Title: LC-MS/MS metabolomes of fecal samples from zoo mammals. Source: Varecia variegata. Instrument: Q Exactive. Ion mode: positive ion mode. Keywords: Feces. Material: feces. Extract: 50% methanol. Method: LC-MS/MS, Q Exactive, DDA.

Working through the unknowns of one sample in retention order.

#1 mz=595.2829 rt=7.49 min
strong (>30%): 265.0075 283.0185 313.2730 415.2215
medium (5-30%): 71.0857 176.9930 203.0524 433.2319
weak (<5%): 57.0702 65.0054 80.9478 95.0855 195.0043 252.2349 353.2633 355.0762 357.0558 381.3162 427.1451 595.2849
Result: Probably LPI 16:0, C25H49O12P, as [M+Na]+. Estimated probability 0.84.
Peak assignments: 595.2849 C25H49NaO12P+ (precursor); 433.2319 C19H39NaO7P+; 415.2215 C19H37NaO6P+; 357.0558 C9H19NaO11P+; 313.2730 C19H37O3+; 283.0185 C6H13NaO9P+; 265.0075 C6H11NaO8P+; 203.0524 C6H12NaO6+; 176.9930 C3H7NaO5P+; 71.0857 C5H11+

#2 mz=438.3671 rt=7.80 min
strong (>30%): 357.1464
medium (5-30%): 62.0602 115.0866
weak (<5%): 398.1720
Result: Small ions: 115.0866 C5H11N2O+, 62.0602 C2H8NO+.

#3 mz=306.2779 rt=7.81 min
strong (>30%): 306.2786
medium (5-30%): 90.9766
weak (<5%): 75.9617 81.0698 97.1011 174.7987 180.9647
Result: Ion formula probably C20H36NO+.

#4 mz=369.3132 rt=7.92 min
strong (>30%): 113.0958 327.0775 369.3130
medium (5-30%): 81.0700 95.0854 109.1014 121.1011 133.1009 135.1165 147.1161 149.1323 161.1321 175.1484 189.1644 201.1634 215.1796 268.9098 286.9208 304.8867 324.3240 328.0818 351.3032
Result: Ion formula C26H41O+; adduct and structure open. Likely class: Steroids and steroid derivatives. Estimated probability 0.98.
Peak assignments: 369.3130 C26H41O+ (precursor); 215.1796 C16H23+; 201.1634 C15H21+; 189.1644 C14H21+; 175.1484 C13H19+; 161.1321 C12H17+; 149.1323 C11H17+; 147.1161 C11H15+; 135.1165 C10H15+; 133.1009 C10H13+; 121.1011 C9H13+; 113.0958 C7H13O+; 109.1014 C8H13+; 95.0854 C7H11+; 81.0700 C6H9+

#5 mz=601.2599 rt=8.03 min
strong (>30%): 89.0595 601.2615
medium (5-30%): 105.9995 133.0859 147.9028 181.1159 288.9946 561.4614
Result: Ion formula probably C30H42NaO11+. Estimated probability 0.71.
Peak assignments: 601.2615 C30H42NaO11+ (precursor); 288.9946 C11H6NaO8+; 133.0859 C6H13O3+; 89.0595 C4H9O2+

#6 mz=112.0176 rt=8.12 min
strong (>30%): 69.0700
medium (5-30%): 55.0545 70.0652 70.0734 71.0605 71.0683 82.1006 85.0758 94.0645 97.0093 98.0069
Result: Not annotated.

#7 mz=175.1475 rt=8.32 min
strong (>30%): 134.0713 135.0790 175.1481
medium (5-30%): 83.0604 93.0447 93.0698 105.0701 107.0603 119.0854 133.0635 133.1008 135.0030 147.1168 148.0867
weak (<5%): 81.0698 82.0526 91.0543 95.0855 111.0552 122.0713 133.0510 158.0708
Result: Ion formula probably C13H19+. Possibly formed in the source.

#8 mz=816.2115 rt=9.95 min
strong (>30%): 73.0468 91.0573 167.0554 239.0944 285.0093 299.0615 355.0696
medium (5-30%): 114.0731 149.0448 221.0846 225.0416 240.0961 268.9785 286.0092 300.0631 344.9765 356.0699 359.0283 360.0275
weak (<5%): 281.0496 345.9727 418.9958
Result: Reads as siloxane background ion. Estimated probability 0.95.

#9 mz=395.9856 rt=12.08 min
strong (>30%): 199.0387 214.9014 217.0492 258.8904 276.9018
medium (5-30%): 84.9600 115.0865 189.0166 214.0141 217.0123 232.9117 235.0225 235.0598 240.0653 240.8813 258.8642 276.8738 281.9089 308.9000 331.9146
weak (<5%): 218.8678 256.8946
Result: Reads as inorganic or metal-containing ion. Estimated probability 0.80.
